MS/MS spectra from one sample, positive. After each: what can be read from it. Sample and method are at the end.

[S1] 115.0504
72.045   999 <C3H6NO+ loss of HNCO> / 115.051   699 <precursor>
55.018   602 <C3H3O+ loss of CH4N2O> / 70.066   206
61.040   83 / 98.060   47
74.097   44
Which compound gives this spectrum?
Likely formula C4H6N2O2 ([M+H]+, ion C4H7N2O2+). Retention 0.6 min. Energy setting: 57.
Possible structures for C4H6N2O2 [M+H]+ (probability): N-carbamoylprop-2-enamide, C=CC(=O)NC(N)=O: 12%; 5,6-Dihydrouracil, O=C1CCNC(=O)N1: 7%; something else: 81%

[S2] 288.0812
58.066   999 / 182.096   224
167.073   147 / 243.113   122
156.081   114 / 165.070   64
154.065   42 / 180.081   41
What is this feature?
By mass alone: 156.081 C11H10N+, 58.066 C3H8N+. The spectrum may be mixed. Retention 1.7 min. Energy setting: 57.

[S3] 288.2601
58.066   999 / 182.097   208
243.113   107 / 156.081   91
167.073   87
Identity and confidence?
By mass alone: 58.066 C3H8N+. The spectrum may be mixed. Retention 1.7 min. Energy setting: 57.

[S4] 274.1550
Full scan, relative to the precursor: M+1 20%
274.155   999 <precursor> / 182.096   410 <C13H12N+ loss of C2H8N2O2>
243.113   242 <C14H15N2O2+ loss of CH5N> / 167.073   164 <C12H9N+•>
156.081   161 <C11H10N+> / 170.096   146 <C12H12N+>
165.070   85 <C13H9+> / 154.065   79 <C11H8N+>
180.081   50 <C13H10N+ loss of C2H10N2O2> / 157.088   39
181.089   36 / 155.073   35
129.070   32 <C10H9+> / 153.070   30 <C12H9+>
128.062   29 / 155.085   23 <C12H11+>
115.054   22 <C9H7+> / 231.113   20 <C13H15N2O2+ loss of C2H5N>
Identity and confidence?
Likely CNCCc1c[nH]c2ccc(CC3COC(=O)N3)cc12 (C15H19N3O2, [M+H]+). Likely class: Indoles and derivatives. Retention 1.9 min. Energy setting: 57.
Possible structures for C15H19N3O2 [M+H]+ (probability): CNCCc1c[nH]c2ccc(CC3COC(=O)N3)cc12: 75%; something else: 25%

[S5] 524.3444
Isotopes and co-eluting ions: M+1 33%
70.066   999 <C4H8N+> / 197.129   296 <C10H17N2O2+>
312.192   251 <C15H26N3O4+> / 169.134   230 <C9H17N2O+>
72.081   210 <C4H10N+> / 86.097   111 <C5H12N+>
310.213   103 <C16H28N3O3+> / 116.071   102 <C5H10NO2+>
409.281   81 <C21H37N4O4+> / 213.160   55 <C11H21N2O2+>
185.164   51 <C10H21N2O+> / 55.055   47 <C4H7+>
326.207   41
Best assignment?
[M+H]+ of C26H45N5O6; a weak lead is CC(C)CC(NC(=O)C(N)C(C)C)C(=O)N1CCCC1C(=O)NC(C(=O)N1CCCC1C(=O)O)C(C)C or something close to it. Retention 2.2 min. Energy setting: 57.
Possible structures for C26H45N5O6 [M+H]+ (probability): CC(C)CC(NC(=O)C(N)C(C)C)C(=O)N1CCCC1C(=O)NC(C(=O)N1CCCC1C(=O)O)C(C)C: 60%; CCC(C)C(NC(=O)C(N)C(C)C)C(=O)N1CCCC1C(=O)NC(C(=O)N1CCCC1C(=O)O)C(C)C (in silico): 3%; something else: 37%

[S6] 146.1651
72.081   999 <C4H10N+ loss of C3H10N2> / 112.112   225
121.658   119 / 118.453   114
104.560   108 / 126.207   106
Best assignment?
C7H19N3, seen as [M+H]+; assigned to spermidine, NCCCCNCCCN. Likely class: Organonitrogen compounds. Retention 3.7 min. Energy setting: 57.
Possible structures for C7H19N3 [M+H]+ (probability): spermidine, NCCCCNCCCN: 94%; something else: 6%

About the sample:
MS platform: Thermo Q Exactive HF hybrid Orbitrap
Dose: 20 µM
Medium: Brain Heart Infusion
Run type: medium control
Material: bacterial growth medium
Treatment: Zolmitriptan
Sample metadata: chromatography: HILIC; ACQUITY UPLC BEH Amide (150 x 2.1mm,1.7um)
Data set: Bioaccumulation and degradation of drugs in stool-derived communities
